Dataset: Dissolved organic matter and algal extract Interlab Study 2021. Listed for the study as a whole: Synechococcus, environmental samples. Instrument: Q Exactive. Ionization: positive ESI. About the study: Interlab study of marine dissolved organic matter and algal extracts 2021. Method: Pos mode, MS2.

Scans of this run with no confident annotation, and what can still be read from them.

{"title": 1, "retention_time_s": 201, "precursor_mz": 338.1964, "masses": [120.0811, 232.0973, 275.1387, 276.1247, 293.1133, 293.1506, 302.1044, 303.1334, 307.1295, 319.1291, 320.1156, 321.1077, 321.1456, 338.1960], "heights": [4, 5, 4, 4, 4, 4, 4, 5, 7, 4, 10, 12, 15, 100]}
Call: Ion formula probably C18H28NO5+. Another ion of the same compound would help confirm this.

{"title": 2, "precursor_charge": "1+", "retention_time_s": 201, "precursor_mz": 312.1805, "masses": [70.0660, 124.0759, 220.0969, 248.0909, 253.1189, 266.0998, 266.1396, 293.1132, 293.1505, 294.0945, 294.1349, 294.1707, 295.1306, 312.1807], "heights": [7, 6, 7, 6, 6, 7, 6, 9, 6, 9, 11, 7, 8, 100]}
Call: Ion formula probably C16H26NO5+. Another ion of the same compound would help confirm this.

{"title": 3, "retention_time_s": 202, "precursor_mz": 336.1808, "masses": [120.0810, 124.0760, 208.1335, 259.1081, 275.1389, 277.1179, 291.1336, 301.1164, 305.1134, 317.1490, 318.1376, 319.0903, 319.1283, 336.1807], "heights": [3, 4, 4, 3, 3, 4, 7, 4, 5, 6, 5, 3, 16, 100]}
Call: Small ions: 124.0760 C7H10NO+, 120.0810 C8H10N+.

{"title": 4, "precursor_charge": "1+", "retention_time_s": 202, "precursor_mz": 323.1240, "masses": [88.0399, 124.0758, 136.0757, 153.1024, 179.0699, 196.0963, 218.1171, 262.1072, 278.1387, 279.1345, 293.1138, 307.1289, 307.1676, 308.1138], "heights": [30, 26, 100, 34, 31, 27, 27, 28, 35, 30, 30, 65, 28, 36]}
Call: Ion formula probably C15H19N2O6+. (p = 0.57).
Peaks:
- 88.0399 = C3H6NO2+
- 124.0758 = C7H10NO+ (loss of C8H9NO5)
- 136.0757 = C8H10NO+ (loss of C7H9NO5)
- 153.1024 = C8H13N2O+ (loss of C7H6O5)
- 179.0699 = C10H11O3+ (loss of C5H8N2O3)
- 262.1072 = C14H16NO4+ (loss of CH3NO2)
- 279.1345 = C14H19N2O4+ (loss of CO2)
- 293.1138 = C14H17N2O5+ (loss of CH2O)

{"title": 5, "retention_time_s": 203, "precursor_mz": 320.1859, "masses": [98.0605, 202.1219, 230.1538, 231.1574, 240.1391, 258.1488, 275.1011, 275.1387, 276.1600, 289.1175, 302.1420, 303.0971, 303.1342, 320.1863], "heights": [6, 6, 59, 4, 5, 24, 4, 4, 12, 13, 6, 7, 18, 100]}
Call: Ion formula probably C18H26NO4+. (p = 0.75).
Peaks:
- 98.0605 = C5H8NO+
- 230.1538 = C15H20NO+ (loss of C3H6O3)
- 240.1391 = C16H18NO+ (loss of C2H8O3)
- 258.1488 = C16H20NO2+ (loss of C2H6O2)
- 276.1600 = C16H22NO3+ (loss of C2H4O)
- 320.1863 = C18H26NO4+ (precursor)

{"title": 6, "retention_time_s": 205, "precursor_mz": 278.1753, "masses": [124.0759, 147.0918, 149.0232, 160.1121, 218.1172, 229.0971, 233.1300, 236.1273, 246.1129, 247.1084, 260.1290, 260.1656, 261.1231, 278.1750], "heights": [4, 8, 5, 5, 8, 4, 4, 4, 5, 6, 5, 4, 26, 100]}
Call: Likely formula C16H23NO3 ([M+H]+, ion C16H24NO3+).

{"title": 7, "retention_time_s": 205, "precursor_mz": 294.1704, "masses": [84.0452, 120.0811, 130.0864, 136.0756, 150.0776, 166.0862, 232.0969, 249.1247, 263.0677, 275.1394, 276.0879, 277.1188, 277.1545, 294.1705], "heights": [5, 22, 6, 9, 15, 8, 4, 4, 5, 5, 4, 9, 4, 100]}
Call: Ion formula probably C16H24NO4+. (p = 0.75).
Peaks:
- 84.0452 = C4H6NO+
- 120.0811 = C8H10N+ (loss of C8H14O4)
- 130.0864 = C6H12NO2+ (loss of C10H12O2)
- 136.0756 = C8H10NO+ (loss of C8H14O3)
- 166.0862 = C9H12NO2+ (loss of C7H12O2)
- 232.0969 = C13H14NO3+ (loss of C3H10O)
- 294.1705 = C16H24NO4+ (precursor)

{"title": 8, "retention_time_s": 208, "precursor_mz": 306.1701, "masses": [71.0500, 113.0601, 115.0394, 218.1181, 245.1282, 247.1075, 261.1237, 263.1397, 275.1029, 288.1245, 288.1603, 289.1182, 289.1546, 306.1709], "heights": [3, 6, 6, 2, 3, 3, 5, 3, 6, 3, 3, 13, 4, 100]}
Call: Ion formula probably C17H24NO4+. This scan alone may not settle the call. (p = 0.81).
Peaks:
- 71.0500 = C4H7O+
- 113.0601 = C6H9O2+ (loss of C11H15NO2)
- 115.0394 = C5H7O3+ (loss of C12H17NO)
- 218.1181 = C13H16NO2+ (loss of C4H8O2)
- 288.1603 = C17H22NO3+ (loss of H2O)
- 306.1709 = C17H24NO4+ (precursor)
